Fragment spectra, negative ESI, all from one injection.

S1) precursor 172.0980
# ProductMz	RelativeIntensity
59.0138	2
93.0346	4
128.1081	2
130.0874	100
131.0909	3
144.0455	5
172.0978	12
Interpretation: Tentatively N-acetyl-l-leucine, CC(=O)NC(CC(C)C)C(=O)O or a related isomer (C8H15NO3, [M-H]-). Collision energy 27.5.
Peak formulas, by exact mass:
m/z 130.0874 C6H12NO2- (loss of C2H2O)
m/z 172.0978 C8H14NO3- (precursor)
Candidates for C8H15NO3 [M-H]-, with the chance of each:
52% N-acetyl-l-leucine, CC(=O)NC(CC(C)C)C(=O)O
19% N-Acetyl-allo-isoleucine, CCC(C)C(NC(C)=O)C(=O)O
29% none of these

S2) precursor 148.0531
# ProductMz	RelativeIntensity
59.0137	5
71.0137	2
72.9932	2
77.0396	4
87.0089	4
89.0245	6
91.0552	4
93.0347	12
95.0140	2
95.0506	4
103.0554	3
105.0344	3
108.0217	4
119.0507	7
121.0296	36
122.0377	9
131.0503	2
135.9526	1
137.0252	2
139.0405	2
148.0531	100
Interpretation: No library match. No formula scored well. By mass alone: 105.0344 C7H5O-, 103.0554 C8H7-, 95.0506 C6H7O-, 95.0140 C5H3O2-, 93.0347 C6H5O-, 91.0552 C7H7-, 77.0396 C6H5-. Often a marker: 93.0347 (phenolate); isomers are possible. Collision energy 27.5.

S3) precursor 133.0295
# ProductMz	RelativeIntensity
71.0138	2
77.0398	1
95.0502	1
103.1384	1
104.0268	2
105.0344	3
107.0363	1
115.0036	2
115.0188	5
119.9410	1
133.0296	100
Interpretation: Tentative composition C8H5O2-. This spectrum alone may not be enough to confirm it. Collision energy 27.5.
Peak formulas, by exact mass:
m/z 77.0398 C6H5- (loss of C2O2)
m/z 104.0268 C7H4O-•
m/z 105.0344 C7H5O- (loss of CO)
m/z 133.0296 C8H5O2- (precursor)

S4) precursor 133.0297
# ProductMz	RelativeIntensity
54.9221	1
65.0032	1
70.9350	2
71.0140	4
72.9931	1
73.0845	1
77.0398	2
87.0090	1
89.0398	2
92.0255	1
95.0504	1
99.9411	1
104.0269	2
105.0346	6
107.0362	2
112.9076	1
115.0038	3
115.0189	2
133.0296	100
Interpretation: C8H5O2-; most likely C8H6O2 as [M-H]-. No structure assigned. Collision energy 27.5.

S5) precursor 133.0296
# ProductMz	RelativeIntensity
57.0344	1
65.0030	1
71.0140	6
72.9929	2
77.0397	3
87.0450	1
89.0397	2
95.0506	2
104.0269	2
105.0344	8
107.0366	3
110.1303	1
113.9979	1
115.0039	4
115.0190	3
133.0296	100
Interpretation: C8H5O2-; most likely C8H6O2 as [M-H]-. No structure assigned. Collision energy 27.5.

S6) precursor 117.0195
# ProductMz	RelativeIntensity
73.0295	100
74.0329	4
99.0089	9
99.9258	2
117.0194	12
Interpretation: [M-H]- of C4H6O4, probably Succinic acid, O=C(O)CCC(=O)O. Collision energy 27.5.
Peak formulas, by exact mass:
m/z 73.0295 C3H5O2- (loss of CO2)
m/z 99.0089 C4H3O3- (loss of H2O)
m/z 117.0194 C4H5O4- (precursor)
Candidates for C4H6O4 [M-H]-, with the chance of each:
73% Succinic acid, O=C(O)CCC(=O)O
27% none of these

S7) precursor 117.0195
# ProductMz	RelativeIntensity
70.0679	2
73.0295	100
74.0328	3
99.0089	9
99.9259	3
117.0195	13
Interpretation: [M-H]- of C4H6O4, probably Succinic acid, O=C(O)CCC(=O)O. Collision energy 27.5.
Peak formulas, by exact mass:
m/z 73.0295 C3H5O2- (loss of CO2)
m/z 99.0089 C4H3O3- (loss of H2O)
m/z 117.0195 C4H5O4- (precursor)
Candidates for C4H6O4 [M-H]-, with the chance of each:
73% Succinic acid, O=C(O)CCC(=O)O
27% none of these

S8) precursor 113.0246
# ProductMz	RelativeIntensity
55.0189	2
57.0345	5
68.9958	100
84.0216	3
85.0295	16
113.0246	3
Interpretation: Composition C5H5O3-; not identified further. Some main peaks are unassigned, so the spectrum may be mixed. Collision energy 27.5.

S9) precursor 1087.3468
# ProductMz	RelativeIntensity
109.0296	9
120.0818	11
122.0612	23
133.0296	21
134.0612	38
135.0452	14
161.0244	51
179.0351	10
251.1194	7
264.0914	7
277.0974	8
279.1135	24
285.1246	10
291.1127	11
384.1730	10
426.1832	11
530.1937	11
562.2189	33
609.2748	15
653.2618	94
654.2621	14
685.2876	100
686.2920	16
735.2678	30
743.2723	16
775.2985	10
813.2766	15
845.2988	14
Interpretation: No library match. No formula scored well. By mass alone: 122.0612 C7H8NO-, 120.0818 C8H10N-, 109.0296 C6H5O2-. Collision energy 27.5.

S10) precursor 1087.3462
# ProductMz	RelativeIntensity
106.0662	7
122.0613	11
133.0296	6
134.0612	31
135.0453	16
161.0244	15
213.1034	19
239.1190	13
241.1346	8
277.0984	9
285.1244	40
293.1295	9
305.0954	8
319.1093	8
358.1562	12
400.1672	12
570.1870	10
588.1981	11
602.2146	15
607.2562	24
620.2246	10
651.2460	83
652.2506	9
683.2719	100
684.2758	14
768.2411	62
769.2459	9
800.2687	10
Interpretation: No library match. No formula scored well. By mass alone: 122.0613 C7H8NO-, 106.0662 C7H8N-. Collision energy 27.5.

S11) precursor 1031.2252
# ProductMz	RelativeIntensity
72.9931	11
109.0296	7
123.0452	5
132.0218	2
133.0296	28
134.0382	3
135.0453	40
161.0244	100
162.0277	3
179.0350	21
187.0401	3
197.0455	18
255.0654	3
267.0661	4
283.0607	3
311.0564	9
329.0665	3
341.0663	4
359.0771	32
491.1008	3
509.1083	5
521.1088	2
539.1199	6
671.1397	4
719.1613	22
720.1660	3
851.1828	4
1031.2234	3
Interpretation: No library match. No formula scored well. By mass alone: 123.0452 C7H7O2-, 109.0296 C6H5O2-, 72.9931 C2HO3-. Collision energy 27.5.

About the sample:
Source given for the study: Perilla frutescens
MS platform: Q Exactive
Study: Reference metabolome of Perilla frutescens, several tissues, redundant spectra removed
